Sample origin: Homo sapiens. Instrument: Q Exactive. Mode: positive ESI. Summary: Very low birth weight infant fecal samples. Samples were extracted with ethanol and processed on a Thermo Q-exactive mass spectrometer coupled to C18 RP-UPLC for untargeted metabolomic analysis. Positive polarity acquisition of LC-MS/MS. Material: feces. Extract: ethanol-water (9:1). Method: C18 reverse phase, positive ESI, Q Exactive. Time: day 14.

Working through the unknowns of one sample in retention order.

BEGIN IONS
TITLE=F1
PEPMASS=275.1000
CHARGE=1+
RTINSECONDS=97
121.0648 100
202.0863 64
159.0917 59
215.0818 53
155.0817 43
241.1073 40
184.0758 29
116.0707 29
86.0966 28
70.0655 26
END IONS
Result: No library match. No confident formula. By mass alone: 159.0917 C10H11N2+, 116.0707 C5H10NO2+, 86.0966 C5H12N+, 70.0655 C4H8N+.

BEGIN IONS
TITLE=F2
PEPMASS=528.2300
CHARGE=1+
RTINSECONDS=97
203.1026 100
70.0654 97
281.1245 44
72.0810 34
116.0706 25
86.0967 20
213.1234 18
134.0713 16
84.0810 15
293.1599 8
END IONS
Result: Likely formula C22H33N5O10 ([M+H]+, ion C22H34N5O10+). Confidence 0.79.
Assigned peaks: m/z 213.1234 C10H17N2O3+; m/z 203.1026 C8H15N2O4+; m/z 134.0713 C7H8N3+; m/z 116.0706 C5H10NO2+; m/z 86.0967 C5H12N+; m/z 84.0810 C5H10N+; m/z 72.0810 C4H10N+; m/z 70.0654 C4H8N+
Chance of each structure for C22H33N5O10 [M+H]+: CC(C)C(NC(=O)C(CC(=O)O)NC(=O)C1CCC(=O)N1)C(=O)N1CCCC1C(=O)NC(CO)C(=O)O (in silico) 15%; something else 85%

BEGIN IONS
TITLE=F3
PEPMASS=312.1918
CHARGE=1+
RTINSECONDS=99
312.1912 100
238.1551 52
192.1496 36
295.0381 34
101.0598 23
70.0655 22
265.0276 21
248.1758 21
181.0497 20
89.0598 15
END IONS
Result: Likely formula C15H25N3O4 ([M+H]+, ion C15H26N3O4+). Confidence 0.80.
Assigned peaks: m/z 312.1912 C15H26N3O4+ precursor; m/z 248.1758 C14H22N3O+ loss of CH2O2 + H2O; m/z 238.1551 C12H20N3O2+ loss of C3H6O2; m/z 192.1496 C11H18N3+; m/z 181.0497 C9H9O4+; m/z 101.0598 C5H9O2+; m/z 70.0655 C4H8N+
